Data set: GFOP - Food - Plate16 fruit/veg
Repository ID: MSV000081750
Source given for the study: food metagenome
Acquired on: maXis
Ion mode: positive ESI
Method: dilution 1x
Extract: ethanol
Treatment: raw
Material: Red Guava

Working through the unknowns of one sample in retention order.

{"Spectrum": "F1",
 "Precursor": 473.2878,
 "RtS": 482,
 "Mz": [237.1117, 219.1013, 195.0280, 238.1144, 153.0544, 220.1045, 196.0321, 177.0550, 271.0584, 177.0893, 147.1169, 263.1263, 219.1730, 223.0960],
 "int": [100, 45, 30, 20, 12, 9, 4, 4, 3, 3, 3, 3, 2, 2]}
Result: Best ion formula, uncertain: C28H41O6+. Confidence 0.51.
Peak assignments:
237.1117: C13H17O4+
219.1013: C13H15O3+
195.0280: C9H7O5+
177.0550: C10H9O3+
153.0544: C8H9O3+

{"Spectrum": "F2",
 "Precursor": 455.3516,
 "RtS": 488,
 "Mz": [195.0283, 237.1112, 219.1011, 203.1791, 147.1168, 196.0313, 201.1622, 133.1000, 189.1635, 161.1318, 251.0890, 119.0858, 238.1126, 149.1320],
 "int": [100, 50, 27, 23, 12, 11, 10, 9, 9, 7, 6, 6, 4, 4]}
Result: Best ion formula, uncertain: C30H47O3+. Much of the strong signal is not assigned to this ion.

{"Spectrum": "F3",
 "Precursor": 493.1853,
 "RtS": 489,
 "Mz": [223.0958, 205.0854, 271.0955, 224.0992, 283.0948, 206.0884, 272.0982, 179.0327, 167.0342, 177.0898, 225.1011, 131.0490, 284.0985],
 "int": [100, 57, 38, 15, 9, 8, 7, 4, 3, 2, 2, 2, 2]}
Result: Formula: undetermined. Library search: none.

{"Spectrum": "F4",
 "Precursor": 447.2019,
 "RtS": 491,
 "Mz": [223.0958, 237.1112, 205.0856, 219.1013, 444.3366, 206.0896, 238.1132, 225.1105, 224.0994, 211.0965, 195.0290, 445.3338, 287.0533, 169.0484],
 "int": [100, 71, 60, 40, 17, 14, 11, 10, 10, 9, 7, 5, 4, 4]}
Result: Ion C24H31O8+, likely [M+H]+ of C24H30O8; structure open. Class: Benzene and substituted derivatives. Confidence 0.84.
Peak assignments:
287.0533: C15H11O6+
237.1112: C13H17O4+
223.0958: C12H15O4+
219.1013: C13H15O3+
211.0965: C11H15O4+
205.0856: C12H13O3+
195.0290: C9H7O5+
169.0484: C8H9O4+

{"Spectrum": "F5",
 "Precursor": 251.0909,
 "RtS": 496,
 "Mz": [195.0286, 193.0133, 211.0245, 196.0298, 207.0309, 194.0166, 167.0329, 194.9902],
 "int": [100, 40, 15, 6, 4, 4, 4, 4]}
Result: Ion C13H15O5+, likely [M+H]+ of C13H14O5; structure open. Confidence 0.73.
Candidates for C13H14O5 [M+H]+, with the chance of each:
0.11 CC(C)=CCc1c(O)c(C=O)c(O)c(C=O)c1O (in silico)
0.89 something else
Peak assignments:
195.0286: C9H7O5+ (C4H8 lost)
193.0133: C9H5O5+ (C4H10 lost)
167.0329: C8H7O4+ (C5H8O lost)

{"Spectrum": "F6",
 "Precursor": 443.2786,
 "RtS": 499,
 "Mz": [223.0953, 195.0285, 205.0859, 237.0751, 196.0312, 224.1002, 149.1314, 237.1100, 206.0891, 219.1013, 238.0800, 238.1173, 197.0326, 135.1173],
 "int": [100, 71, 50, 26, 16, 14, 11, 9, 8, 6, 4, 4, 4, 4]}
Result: Best ion formula, uncertain: C27H39O5+. Confidence 0.76.
Peak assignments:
237.0751: C12H13O5+
223.0953: C12H15O4+
219.1013: C13H15O3+
205.0859: C12H13O3+
195.0285: C9H7O5+
149.1314: C11H17+

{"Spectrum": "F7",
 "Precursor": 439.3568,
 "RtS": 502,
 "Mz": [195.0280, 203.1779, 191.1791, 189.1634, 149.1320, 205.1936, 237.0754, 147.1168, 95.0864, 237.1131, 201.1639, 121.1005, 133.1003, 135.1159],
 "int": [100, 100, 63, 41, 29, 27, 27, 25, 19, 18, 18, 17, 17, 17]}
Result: Ion formula C30H47O2+; adduct and structure open.

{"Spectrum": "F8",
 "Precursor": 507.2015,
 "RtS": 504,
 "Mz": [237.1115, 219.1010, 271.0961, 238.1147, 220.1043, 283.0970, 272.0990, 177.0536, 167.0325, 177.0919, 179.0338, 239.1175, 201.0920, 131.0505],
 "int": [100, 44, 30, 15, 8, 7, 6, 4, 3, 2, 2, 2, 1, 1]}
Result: Formula: undetermined. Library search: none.
